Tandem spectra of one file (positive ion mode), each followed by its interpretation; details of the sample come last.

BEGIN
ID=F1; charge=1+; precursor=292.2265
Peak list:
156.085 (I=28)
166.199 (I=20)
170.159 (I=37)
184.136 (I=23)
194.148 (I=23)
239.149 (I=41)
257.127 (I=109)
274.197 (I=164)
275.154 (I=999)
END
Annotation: Composition C18H30NO2+; not identified further. This scan alone may not settle the call. Some main peaks are unassigned, so the spectrum may be mixed. Retention time: 8.2 min.

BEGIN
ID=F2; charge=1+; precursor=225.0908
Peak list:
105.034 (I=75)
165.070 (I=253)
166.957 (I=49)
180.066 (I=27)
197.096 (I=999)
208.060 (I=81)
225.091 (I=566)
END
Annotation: Tentatively methyl 2-hydroxy-2,2-diphenylacetate, COC(=O)C(O)(c1ccccc1)c1ccccc1 (C15H14O3, [M+H-H2O]+). Retention time: 8.5 min.
Assigned peaks: 105.034: C7H5O+ loss of C8H8O | 165.070: C13H9+ loss of C2H4O2 | 197.096: C14H13O+ loss of CO | 225.091: C15H13O2+ (precursor)
Chance of each structure for C15H14O3 [M+H-H2O]+: 69% methyl 2-hydroxy-2,2-diphenylacetate, COC(=O)C(O)(c1ccccc1)c1ccccc1 | 31% none of these

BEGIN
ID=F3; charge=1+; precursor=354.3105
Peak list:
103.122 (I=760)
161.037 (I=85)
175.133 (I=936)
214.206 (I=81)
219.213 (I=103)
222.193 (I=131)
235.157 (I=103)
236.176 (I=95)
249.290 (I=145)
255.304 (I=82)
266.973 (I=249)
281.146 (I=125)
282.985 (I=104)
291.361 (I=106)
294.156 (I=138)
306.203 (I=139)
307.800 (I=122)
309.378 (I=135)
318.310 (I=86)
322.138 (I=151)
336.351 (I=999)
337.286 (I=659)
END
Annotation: Reads as siloxane background ion. This scan alone may not settle the call. Retention time: 8.7 min.

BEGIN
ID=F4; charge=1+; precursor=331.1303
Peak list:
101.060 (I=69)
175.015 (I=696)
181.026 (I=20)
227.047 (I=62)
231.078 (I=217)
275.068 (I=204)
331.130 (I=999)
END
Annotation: Best ion formula, uncertain: C15H24O6P+. Retention time: 8.9 min.
Assigned peaks: 101.060: C5H9O2+ | 175.015: C6H8O4P+ loss of C9H16O2 | 227.047: C10H12O4P+ loss of C5H12O2 | 231.078: C10H16O4P+ loss of C5H8O2 | 275.068: C11H16O6P+ loss of C4H8 | 331.130: C15H24O6P+ (precursor)
Chance of each structure for C15H23O6P [M+H]+: 15% CCCCOP(=O)(OCC1(CO)COC1)Oc1ccccc1 (in silico) | 85% none of these

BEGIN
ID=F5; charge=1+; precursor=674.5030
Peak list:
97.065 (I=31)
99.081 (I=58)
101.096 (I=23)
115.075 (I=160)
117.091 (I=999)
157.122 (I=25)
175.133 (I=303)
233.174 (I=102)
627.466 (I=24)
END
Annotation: Likely PPG (11), CC(O)COC(C)COC(C)COC(C)COC(C)COC(C)COC(C)COC(C)COC(C)COC(C)COC(C)CO (C33H68O12, [M+NH4]+). Class: Organooxygen compounds. Retention time: 9.0 min.
Assigned peaks: 99.081: C6H11O+ | 115.075: C6H11O2+ | 117.091: C6H13O2+ | 175.133: C9H19O3+ | 233.174: C12H25O4+
Chance of each structure for C33H68O12 [M+NH4]+: 70% PPG (11), CC(O)COC(C)COC(C)COC(C)COC(C)COC(C)COC(C)COC(C)COC(C)COC(C)COC(C)CO | 30% none of these

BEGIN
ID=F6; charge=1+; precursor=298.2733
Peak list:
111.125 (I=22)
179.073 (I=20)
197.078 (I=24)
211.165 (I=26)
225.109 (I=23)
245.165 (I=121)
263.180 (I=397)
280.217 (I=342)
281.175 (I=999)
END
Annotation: Best ion formula, uncertain: C18H36NO2+. Some main peaks are unassigned, so the spectrum may be mixed. Retention time: 9.2 min.

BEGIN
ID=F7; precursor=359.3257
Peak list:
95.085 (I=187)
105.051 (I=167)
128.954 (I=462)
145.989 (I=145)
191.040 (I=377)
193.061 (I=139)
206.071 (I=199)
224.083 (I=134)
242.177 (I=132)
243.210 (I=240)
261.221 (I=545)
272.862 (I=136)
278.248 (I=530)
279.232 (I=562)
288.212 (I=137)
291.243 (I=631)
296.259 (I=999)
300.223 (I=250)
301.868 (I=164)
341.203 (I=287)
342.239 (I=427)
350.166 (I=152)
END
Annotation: Composition C20H43N2O3+; not identified further. This scan alone may not settle the call. Retention time: 9.5 min.

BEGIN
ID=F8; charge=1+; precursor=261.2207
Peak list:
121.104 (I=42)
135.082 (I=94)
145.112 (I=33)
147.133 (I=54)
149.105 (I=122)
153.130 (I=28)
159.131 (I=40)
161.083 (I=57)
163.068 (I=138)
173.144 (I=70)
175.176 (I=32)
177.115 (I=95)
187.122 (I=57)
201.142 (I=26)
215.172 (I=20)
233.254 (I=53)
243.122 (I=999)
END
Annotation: Composition C18H29O+; not identified further. This scan alone may not settle the call. Some main peaks are unassigned, so the spectrum may be mixed. Retention time: 9.8 min.

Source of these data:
Source: Mus musculus
Acquired on: LTQ Orbitrap Velos
Preparation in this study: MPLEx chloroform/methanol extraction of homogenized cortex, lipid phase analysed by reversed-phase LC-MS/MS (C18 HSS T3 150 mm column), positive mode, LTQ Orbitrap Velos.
Strain: C57BL/6J
Extract: MPLEx chloroform/methanol, lipid phase
Material: brain cortex
Method: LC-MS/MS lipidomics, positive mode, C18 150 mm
Treatment: West Nile virus E218A mutant
Time: 2 days
Project: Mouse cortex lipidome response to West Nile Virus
